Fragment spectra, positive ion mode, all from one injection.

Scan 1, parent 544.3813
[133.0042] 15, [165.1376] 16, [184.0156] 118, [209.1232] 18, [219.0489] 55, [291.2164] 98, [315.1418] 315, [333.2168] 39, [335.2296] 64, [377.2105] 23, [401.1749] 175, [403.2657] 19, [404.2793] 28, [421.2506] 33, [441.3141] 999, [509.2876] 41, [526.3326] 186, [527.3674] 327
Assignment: Best ion formula, uncertain: C29H54NO8+. A better scan would help confirm this. Some main peaks are unassigned, so the spectrum may be mixed. RT 16.8 min.

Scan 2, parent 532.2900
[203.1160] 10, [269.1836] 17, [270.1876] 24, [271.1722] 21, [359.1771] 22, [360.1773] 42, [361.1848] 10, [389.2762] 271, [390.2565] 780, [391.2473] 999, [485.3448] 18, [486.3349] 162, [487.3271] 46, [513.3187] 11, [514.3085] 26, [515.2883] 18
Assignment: Tentative formulas, best first: C26H46NO8S+ 0.21. RT 16.2 min.

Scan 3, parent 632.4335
[177.0723] 21, [209.0699] 23, [219.0520] 48, [235.0727] 20, [247.1826] 30, [291.1934] 153 (C18H27O3+), [317.2517] 20, [333.2256] 22, [335.2007] 119, [403.2086] 182, [485.4590] 24, [489.2747] 56, [529.3707] 999 (C29H53O8+), [530.3880] 30, [559.2293] 57, [597.3869] 27, [614.3234] 50, [615.3906] 252
Assignment: Likely formula C33H58O10 ([M+NH4]+, ion C33H62NO10+). A better scan would help confirm this. (p = 0.80). RT 16.1 min.
Candidates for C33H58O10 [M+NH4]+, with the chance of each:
  CCCCCCCCCc1ccc(OCCOCCOCCOCCOCCOCCOCCOCCC(=O)OC)cc1 0.34
  CCCCCCCCCc1ccc(OCCOCCOCCOCCOCCOCCOCCOCCOCC=O)cc1 0.05
  CCCCCCCCCc1ccc(OCCOCCOCCOCCOCCOCCOCCOCCOC(C)=O)cc1 0.03
  something else 0.58

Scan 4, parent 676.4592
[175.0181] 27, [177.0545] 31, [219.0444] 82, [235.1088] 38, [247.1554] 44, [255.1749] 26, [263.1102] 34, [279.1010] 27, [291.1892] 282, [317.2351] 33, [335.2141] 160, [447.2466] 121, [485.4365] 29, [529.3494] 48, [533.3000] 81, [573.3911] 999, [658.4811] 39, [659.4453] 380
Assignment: Ion formula C35H66NO11+; adduct and structure open. A better scan would help confirm this. RT 15.9 min.

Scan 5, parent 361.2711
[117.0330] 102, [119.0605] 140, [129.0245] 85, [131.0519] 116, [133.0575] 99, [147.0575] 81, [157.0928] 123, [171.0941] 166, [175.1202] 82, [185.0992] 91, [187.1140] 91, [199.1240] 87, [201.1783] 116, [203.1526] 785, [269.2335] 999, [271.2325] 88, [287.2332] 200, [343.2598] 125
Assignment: Best ion formula, uncertain: C23H37O3+. Some main peaks are unassigned, so the spectrum may be mixed. RT 15.8 min.

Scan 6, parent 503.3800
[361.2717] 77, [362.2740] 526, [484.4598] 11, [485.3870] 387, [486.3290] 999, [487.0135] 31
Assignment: Best ion formula, uncertain: C30H51N2O4+. A better scan would help confirm this. Some main peaks are unassigned, so the spectrum may be mixed. RT 15.6 min.

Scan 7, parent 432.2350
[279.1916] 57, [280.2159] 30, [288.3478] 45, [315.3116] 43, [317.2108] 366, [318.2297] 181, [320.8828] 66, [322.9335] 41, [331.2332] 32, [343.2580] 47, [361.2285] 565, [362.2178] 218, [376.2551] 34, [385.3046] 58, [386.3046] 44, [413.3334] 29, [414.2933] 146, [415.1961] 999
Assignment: Best ion formula, uncertain: C24H34NO6+. A better scan would help confirm this. RT 15.8 min.

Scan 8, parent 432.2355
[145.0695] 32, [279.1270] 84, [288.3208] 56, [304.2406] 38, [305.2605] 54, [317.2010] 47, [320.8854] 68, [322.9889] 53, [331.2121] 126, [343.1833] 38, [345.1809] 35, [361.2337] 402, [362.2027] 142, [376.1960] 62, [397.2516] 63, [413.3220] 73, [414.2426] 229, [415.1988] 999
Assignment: Best ion formula, uncertain: C24H34NO6+. A better scan would help confirm this. RT 16.9 min.

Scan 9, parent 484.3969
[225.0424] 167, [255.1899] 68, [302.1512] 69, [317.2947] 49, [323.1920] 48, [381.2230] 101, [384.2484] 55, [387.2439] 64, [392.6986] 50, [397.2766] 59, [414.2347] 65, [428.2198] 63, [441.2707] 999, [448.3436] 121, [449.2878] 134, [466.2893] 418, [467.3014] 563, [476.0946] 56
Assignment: Best ion formula, uncertain: C28H54NO5+. A better scan would help confirm this. Some main peaks are unassigned, so the spectrum may be mixed. RT 16.5 min.

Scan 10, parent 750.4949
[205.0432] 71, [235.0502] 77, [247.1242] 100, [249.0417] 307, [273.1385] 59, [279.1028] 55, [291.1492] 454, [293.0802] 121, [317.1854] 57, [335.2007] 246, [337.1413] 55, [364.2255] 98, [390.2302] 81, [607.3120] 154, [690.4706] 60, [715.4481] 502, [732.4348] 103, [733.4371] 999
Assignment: Ion formula C38H72NO13+; adduct and structure open. A better scan would help confirm this. RT 16.3 min.

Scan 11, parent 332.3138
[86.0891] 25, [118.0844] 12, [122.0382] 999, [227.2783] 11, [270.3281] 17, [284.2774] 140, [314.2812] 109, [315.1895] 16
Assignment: Best ion formula, uncertain: C19H42NO3+. A better scan would help confirm this. Some main peaks are unassigned, so the spectrum may be mixed. RT 16.3 min.

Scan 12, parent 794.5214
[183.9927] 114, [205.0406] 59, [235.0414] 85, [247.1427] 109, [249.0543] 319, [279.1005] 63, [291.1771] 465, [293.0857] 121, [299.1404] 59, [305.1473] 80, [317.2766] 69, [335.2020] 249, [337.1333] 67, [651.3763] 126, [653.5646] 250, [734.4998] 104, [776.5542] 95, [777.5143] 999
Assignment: Ion formula C40H76NO14+; adduct and structure open. A better scan would help confirm this. RT 16.1 min.

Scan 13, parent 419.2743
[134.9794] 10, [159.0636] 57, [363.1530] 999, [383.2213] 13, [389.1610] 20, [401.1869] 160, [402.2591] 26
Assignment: Ion formula C23H40NaO5+; adduct and structure open. This ion alone may not settle the call. Some main peaks are unassigned, so the spectrum may be mixed. RT 16.4 min.

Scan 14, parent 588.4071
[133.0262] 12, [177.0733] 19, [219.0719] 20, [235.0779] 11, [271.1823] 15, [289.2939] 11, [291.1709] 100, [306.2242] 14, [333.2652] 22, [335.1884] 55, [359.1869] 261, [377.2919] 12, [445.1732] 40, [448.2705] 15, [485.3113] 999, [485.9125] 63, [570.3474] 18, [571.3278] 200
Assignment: Best ion formula, uncertain: C31H58NO9+. A better scan would help confirm this. RT 16.3 min.

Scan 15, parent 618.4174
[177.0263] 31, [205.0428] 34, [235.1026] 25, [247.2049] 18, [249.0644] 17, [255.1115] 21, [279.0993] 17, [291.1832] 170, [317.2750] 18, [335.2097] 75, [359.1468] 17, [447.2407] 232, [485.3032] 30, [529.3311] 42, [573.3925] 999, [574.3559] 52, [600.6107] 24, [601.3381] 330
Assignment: Best ion formula, uncertain: C32H60NO10+. A better scan would help confirm this. RT 15.8 min.

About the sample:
Organism or sample type: Homo sapiens
Mass spectrometer: LTQ Orbitrap Velos
Preparation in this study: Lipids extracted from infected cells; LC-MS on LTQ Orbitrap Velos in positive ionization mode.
This injection: strain: 2B4; time: 0 h post-infection; treatment: icSARS-CoV infection; method: lipidomics, positive ionization, LTQ Orbitrap Velos; dose: MOI 5; material: cells
Study: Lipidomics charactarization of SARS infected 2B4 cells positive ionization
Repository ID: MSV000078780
